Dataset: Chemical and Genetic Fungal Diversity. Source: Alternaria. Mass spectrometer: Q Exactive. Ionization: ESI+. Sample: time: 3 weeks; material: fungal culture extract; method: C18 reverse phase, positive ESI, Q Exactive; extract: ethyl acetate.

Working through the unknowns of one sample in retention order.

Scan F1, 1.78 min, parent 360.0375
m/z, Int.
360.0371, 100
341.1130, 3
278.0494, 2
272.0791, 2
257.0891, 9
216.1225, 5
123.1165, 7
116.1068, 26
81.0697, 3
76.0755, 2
Small ions: 123.1165 C9H15+, 116.1068 C6H14NO+, 81.0697 C6H9+, 76.0755 C3H10NO+. No confident formula. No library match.

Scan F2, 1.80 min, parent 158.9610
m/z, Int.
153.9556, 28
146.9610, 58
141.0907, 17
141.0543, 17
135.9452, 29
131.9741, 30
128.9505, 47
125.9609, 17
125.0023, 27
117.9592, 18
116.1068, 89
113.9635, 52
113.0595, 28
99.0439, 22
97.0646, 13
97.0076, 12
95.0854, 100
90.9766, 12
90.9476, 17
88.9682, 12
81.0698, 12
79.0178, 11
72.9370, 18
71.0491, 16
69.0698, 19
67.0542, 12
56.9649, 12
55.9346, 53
Likely iron adduct ion: FeC3H5NO3+.

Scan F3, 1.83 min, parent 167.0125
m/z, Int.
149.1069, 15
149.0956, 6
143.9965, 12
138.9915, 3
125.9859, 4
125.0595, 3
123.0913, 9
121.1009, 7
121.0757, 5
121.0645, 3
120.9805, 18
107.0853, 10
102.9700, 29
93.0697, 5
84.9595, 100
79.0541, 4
Likely calcium adduct ion: CaC5H7N2O2+. A better scan would help confirm this.

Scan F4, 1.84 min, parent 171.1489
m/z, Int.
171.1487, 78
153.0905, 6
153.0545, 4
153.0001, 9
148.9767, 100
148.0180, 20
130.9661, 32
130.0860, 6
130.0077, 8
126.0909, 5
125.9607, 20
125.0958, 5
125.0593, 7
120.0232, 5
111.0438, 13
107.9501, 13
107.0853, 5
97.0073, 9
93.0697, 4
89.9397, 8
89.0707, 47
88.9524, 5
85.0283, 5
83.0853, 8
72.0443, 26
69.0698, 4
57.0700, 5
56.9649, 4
Tentative composition C9H19N2O+. Some main peaks are unassigned, so the spectrum may be mixed.

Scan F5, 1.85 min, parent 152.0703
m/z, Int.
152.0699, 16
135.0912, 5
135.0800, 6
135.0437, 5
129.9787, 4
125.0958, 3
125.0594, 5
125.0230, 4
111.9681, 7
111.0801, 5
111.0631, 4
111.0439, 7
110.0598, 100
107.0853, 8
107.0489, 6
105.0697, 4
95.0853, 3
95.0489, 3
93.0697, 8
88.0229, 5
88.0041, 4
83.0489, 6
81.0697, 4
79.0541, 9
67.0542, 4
[M+H]+ of C8H9NO2; best candidate, uncertain: Acetaminophen, CC(=O)Nc1ccc(O)cc1.
Fragment ions: 79.0541 = C6H7+ (loss of C2H3NO2); 83.0489 = C5H7O+ (loss of C3H3NO); 93.0697 = C7H9+ (loss of CHNO2); 107.0489 = C7H7O+ (loss of CH3NO); 110.0598 = C6H8NO+ (loss of C2H2O); 111.0439 = C6H7O2+ (loss of C2H3N); 125.0594 = C7H9O2+ (loss of HCN); 135.0437 = C8H7O2+ (loss of NH3); 152.0699 = C8H10NO2+ precursor
Structure candidates for C8H9NO2 [M+H]+, most likely first: Acetaminophen, CC(=O)Nc1ccc(O)cc1 (51%); 3-Acetamidophenol, CC(=O)Nc1cccc(O)c1 (13%); N-(6-oxocyclohexa-1,4-dien-1-yl)acetamide, CC(=O)NC1=CCC=CC1=O (3%); not listed (33%)

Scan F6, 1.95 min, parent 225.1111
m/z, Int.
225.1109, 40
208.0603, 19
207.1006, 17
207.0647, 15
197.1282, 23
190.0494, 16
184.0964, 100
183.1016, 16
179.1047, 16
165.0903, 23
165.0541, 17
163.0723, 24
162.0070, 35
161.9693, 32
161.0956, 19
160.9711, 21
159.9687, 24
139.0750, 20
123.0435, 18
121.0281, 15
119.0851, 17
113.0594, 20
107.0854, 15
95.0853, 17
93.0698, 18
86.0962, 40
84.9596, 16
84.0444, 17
Mass differences fit H2O to 207.1006, C2H4O2 to 165.0903, CH2O2 + H2O to 161.0956, C5H8O4 to 93.0698. Small ions: 123.0435 C7H7O2+, 119.0851 C9H11+, 113.0594 C6H9O2+, 107.0854 C8H11+, 95.0853 C7H11+, 93.0698 C7H9+, 86.0962 C5H12N+. No confident formula. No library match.

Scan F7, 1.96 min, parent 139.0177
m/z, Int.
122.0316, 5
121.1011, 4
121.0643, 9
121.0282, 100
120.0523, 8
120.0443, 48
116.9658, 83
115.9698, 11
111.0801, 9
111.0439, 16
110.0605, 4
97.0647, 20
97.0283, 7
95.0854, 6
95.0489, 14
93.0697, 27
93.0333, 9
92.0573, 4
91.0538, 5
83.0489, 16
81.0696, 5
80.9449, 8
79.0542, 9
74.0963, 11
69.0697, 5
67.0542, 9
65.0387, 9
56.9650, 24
Small ions: 65.0387 C5H5+. No confident formula. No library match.

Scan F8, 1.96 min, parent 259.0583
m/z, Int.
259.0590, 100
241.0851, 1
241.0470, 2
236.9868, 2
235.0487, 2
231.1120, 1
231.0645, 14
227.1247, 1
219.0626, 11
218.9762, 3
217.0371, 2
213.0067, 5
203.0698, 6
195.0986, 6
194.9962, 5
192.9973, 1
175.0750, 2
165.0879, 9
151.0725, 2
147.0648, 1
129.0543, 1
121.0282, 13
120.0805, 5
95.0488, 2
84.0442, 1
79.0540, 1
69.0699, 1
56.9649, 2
Mass differences fit H2O to 241.0470, CO to 231.0645. Small ions: 147.0648 C6H11O4+, 129.0543 C6H9O3+, 95.0488 C6H7O+, 84.0442 C4H6NO+, 79.0540 C6H7+, 69.0699 C5H9+. No confident formula. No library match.

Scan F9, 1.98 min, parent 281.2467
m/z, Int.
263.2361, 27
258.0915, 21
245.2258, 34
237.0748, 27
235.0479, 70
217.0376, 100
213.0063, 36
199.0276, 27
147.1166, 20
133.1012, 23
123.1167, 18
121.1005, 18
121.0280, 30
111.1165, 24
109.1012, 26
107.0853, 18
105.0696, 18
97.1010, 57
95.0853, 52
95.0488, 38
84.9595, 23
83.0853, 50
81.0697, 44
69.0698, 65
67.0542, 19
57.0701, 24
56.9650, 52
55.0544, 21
The ion is C18H33O2+.
Fragment ions: 55.0544 = C4H7+; 57.0701 = C4H9+; 67.0542 = C5H7+; 69.0698 = C5H9+; 81.0697 = C6H9+; 83.0853 = C6H11+ (loss of C12H22O2); 95.0488 = C6H7O+ (loss of C12H26O); 95.0853 = C7H11+ (loss of C11H22O2); 97.1010 = C7H13+ (loss of C11H20O2); 105.0696 = C8H9+ (loss of C10H24O2); 107.0853 = C8H11+ (loss of C10H22O2); 109.1012 = C8H13+ (loss of C10H20O2); 111.1165 = C8H15+ (loss of C10H18O2); 123.1167 = C9H15+ (loss of C9H18O2); 133.1012 = C10H13+ (loss of C8H20O2); 147.1166 = C11H15+ (loss of C7H18O2); 245.2258 = C18H29+ (loss of 2 H2O); 263.2361 = C18H31O+ (loss of H2O)

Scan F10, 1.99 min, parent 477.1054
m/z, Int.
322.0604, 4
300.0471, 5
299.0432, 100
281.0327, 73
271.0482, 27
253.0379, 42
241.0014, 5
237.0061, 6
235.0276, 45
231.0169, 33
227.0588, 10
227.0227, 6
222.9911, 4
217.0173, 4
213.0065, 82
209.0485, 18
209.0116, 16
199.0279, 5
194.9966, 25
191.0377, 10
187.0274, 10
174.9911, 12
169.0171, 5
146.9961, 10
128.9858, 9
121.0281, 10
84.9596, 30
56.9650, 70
Likely metal adduct ion.

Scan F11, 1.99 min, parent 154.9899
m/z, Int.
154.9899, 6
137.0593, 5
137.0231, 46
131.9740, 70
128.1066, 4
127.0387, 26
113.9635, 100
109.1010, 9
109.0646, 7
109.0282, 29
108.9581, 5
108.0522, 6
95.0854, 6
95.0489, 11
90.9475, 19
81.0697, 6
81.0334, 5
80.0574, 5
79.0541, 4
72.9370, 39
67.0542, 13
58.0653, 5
Likely iron adduct ion: FeC4H7N2O+.

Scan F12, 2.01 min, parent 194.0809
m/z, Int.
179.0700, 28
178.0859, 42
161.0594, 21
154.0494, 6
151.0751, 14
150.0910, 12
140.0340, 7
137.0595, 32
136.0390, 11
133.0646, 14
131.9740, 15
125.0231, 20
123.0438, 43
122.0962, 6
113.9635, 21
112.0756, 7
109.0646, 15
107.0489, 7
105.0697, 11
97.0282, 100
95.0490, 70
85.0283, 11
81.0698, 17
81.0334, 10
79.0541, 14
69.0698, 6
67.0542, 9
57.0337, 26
The ion is C10H12NO3+. A better scan would help confirm this.
Fragment ions: 57.0337 = C3H5O+ (loss of C7H7NO2); 67.0542 = C5H7+ (loss of C5H5NO3); 69.0698 = C5H9+ (loss of C5H3NO3); 79.0541 = C6H7+ (loss of C4H5NO3); 81.0334 = C5H5O+ (loss of C5H7NO2); 81.0698 = C6H9+ (loss of C4H3NO3); 85.0283 = C4H5O2+ (loss of C6H7NO); 95.0490 = C6H7O+ (loss of C4H5NO2); 97.0282 = C5H5O2+ (loss of C5H7NO); 105.0697 = C8H9+ (loss of C2H3NO3); 107.0489 = C7H7O+ (loss of C3H5NO2); 109.0646 = C7H9O+ (loss of C3H3NO2); 112.0756 = C6H10NO+ (loss of C4H2O2); 122.0962 = C8H12N+ (loss of C2O3); 123.0438 = C7H7O2+ (loss of C3H5NO); 125.0231 = C6H5O3+ (loss of C4H7N); 133.0646 = C9H9O+ (loss of CH3NO2); 136.0390 = C7H6NO2+ (loss of C3H6O); 137.0595 = C8H9O2+ (loss of C2H3NO); 140.0340 = C6H6NO3+ (loss of C4H6); 150.0910 = C9H12NO+ (loss of CO2); 151.0751 = C9H11O2+ (loss of HNCO); 154.0494 = C7H8NO3+ (loss of C3H4)

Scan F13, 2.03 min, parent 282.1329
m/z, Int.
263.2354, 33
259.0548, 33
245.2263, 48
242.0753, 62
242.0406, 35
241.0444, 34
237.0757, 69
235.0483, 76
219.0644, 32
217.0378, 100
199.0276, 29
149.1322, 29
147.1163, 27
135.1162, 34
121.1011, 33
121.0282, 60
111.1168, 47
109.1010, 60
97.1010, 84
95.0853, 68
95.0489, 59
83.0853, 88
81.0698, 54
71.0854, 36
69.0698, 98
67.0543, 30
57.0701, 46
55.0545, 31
C14H20NO5+; most likely C14H16O5 as [M+NH4]+. No structure assigned.
Fragment ions: 55.0545 = C4H7+; 57.0701 = C4H9+; 67.0543 = C5H7+; 69.0698 = C5H9+; 71.0854 = C5H11+; 81.0698 = C6H9+; 83.0853 = C6H11+ (loss of C8H9NO5); 95.0489 = C6H7O+ (loss of C8H13NO4); 95.0853 = C7H11+ (loss of C7H9NO5); 97.1010 = C7H13+ (loss of C7H7NO5); 109.1010 = C8H13+ (loss of C6H7NO5); 111.1168 = C8H15+ (loss of C6H5NO5); 121.0282 = C7H5O2+ (loss of C7H15NO3); 135.1162 = C10H15+ (loss of C4H5NO5); 147.1163 = C11H15+ (loss of C3H5NO5); 149.1322 = C11H17+ (loss of C3H3NO5); 219.0644 = C12H11O4+ (loss of C2H9NO); 237.0757 = C12H13O5+ (loss of C2H7N)
Structure candidates for C14H16O5 [M+NH4]+, most likely first: ethyl 4,6-dimethoxy-3-methyl-1-benzofuran-2-carboxylate, CCOC(=O)c1oc2cc(OC)cc(OC)c2c1C (12%); CCOC(=O)c1c(C)oc2cc(OCC)c(O)cc12 (8%); ethyl 5,6-dimethoxy-2-methyl-1-benzofuran-3-carboxylate, CCOC(=O)c1c(C)oc2cc(OC)c(OC)cc12 (8%); not listed (72%)

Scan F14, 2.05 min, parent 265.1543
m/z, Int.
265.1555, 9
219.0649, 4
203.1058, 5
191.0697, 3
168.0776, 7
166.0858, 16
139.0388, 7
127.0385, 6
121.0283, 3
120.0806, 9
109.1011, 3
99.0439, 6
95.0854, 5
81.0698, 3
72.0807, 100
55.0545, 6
[M+H]+ of C14H20N2O3; a weak lead is Valylphenylalanine, CC(C)C(N)C(=O)NC(Cc1ccccc1)C(=O)O or something close to it. Class: Carboxylic acids and derivatives.
Fragment ions: 55.0545 = C4H7+; 72.0807 = C4H10N+ (loss of C10H11NO3); 95.0854 = C7H11+ (loss of C7H10N2O3); 99.0439 = C5H7O2+ (loss of C9H14N2O); 120.0806 = C8H10N+ (loss of C6H11NO3); 127.0385 = C6H7O3+ (loss of C8H14N2); 139.0388 = C7H7O3+ (loss of C7H14N2); 166.0858 = C9H12NO2+ (loss of C5H9NO); 203.1058 = C13H15O2+ (loss of CH6N2O); 265.1555 = C14H21N2O3+ precursor
Structure candidates for C14H20N2O3 [M+H]+, most likely first: Valylphenylalanine, CC(C)C(N)C(=O)NC(Cc1ccccc1)C(=O)O (56%); not listed (44%)

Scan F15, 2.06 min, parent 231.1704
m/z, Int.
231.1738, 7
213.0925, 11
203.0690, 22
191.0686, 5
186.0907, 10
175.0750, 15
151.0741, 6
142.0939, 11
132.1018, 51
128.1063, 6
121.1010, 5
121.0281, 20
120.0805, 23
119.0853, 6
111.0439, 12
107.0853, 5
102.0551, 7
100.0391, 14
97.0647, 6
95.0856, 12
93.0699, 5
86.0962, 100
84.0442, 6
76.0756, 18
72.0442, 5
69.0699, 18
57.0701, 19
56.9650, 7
Tentative composition C11H23N2O3+. The call may need more than this one scan.
Fragment ions: 57.0701 = C4H9+ (loss of C7H14N2O3); 69.0699 = C5H9+ (loss of C6H14N2O3); 72.0442 = C3H6NO+ (loss of C8H17NO2); 76.0756 = C3H10NO+ (loss of C8H13NO2); 84.0442 = C4H6NO+ (loss of C7H17NO2); 86.0962 = C5H12N+ (loss of C6H11NO3); 93.0699 = C7H9+ (loss of C4H14N2O3); 95.0856 = C7H11+ (loss of C4H12N2O3); 97.0647 = C6H9O+ (loss of C5H14N2O2); 100.0391 = C4H6NO2+ (loss of C7H17NO); 102.0551 = C4H8NO2+ (loss of C7H15NO); 107.0853 = C8H11+ (loss of C3H12N2O3); 111.0439 = C6H7O2+ (loss of C5H16N2O); 119.0853 = C9H11+ (loss of C2H12N2O3); 120.0805 = C8H10N+ (loss of C3H13NO3); 121.0281 = C7H5O2+ (loss of C4H18N2O); 128.1063 = C7H14NO+ (loss of C4H9NO2); 132.1018 = C6H14NO2+ (loss of C5H9NO)

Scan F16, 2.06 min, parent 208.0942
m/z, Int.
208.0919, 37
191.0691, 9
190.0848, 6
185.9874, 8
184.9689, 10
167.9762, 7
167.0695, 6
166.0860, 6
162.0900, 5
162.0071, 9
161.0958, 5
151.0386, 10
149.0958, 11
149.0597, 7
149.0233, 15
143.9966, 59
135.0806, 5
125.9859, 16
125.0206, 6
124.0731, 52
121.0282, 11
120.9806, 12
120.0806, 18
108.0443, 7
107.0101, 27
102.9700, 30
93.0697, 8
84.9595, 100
The ion is C9H15NNaO3+. This ion alone may not settle the call.

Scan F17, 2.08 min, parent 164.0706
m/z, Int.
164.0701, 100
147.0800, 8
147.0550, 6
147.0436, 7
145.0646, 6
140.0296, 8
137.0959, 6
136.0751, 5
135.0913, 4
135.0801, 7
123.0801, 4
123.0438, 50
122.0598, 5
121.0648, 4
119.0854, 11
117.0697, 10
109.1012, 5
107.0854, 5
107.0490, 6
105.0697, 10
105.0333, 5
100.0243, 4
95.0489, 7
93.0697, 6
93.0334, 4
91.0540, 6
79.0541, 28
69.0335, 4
Tentative composition C9H10NO2+.
Fragment ions: 69.0335 = C4H5O+ (loss of C5H5NO); 79.0541 = C6H7+ (loss of C3H3NO2); 91.0540 = C7H7+ (loss of C2H3NO2); 93.0334 = C6H5O+ (loss of C3H5NO); 93.0697 = C7H9+ (loss of C2HNO2); 95.0489 = C6H7O+ (loss of C3H3NO); 105.0333 = C7H5O+ (loss of C2H5NO); 105.0697 = C8H9+ (loss of CHNO2); 107.0490 = C7H7O+ (loss of C2H3NO); 121.0648 = C8H9O+ (loss of HNCO); 122.0598 = C7H8NO+ (loss of C2H2O); 123.0438 = C7H7O2+ (loss of C2H3N); 136.0751 = C8H10NO+ (loss of CO); 147.0436 = C9H7O2+ (loss of NH3); 164.0701 = C9H10NO2+ precursor

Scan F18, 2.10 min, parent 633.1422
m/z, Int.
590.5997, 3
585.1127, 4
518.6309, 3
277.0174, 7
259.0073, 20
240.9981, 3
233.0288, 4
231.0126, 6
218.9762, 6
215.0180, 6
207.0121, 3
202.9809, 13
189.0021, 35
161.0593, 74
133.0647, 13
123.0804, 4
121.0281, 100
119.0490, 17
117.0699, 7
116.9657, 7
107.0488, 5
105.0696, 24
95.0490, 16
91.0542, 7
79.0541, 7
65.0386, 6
Small ions: 117.0699 C9H9+, 107.0488 C7H7O+, 105.0696 C8H9+, 95.0490 C6H7O+, 91.0542 C7H7+, 79.0541 C6H7+, 65.0386 C5H5+. Formula candidates: C33H31O9P2+, score 0.08. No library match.

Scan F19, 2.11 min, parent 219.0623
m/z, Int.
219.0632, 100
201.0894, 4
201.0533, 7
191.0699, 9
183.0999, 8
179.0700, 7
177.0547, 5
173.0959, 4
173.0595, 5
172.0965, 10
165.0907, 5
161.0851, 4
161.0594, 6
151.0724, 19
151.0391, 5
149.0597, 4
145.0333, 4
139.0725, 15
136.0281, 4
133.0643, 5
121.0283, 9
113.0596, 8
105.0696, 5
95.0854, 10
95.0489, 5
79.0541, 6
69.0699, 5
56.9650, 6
C10H12NaO4+; most likely C10H12O4 as [M+Na]+. No structure assigned. A better scan would help confirm this.
Fragment ions: 69.0699 = C5H9+ (loss of C5H3NaO4); 79.0541 = C6H7+ (loss of C4H5NaO4); 95.0489 = C6H7O+ (loss of C4H5NaO3); 95.0854 = C7H11+ (loss of C3HNaO4); 105.0696 = C8H9+ (loss of C2H3NaO4); 113.0596 = C6H9O2+ (loss of C4H3NaO2); 121.0283 = C7H5O2+ (loss of C3H7NaO2); 133.0643 = C9H9O+ (loss of CH3NaO3); 149.0597 = C9H9O2+ (loss of CH3NaO2); 151.0391 = C8H7O3+ (loss of C2H5NaO); 161.0594 = C10H9O2+ (loss of H3NaO2); 177.0547 = C10H9O3+ (loss of H3NaO); 179.0700 = C10H11O3+ (loss of HNaO); 219.0632 = C10H12NaO4+ precursor
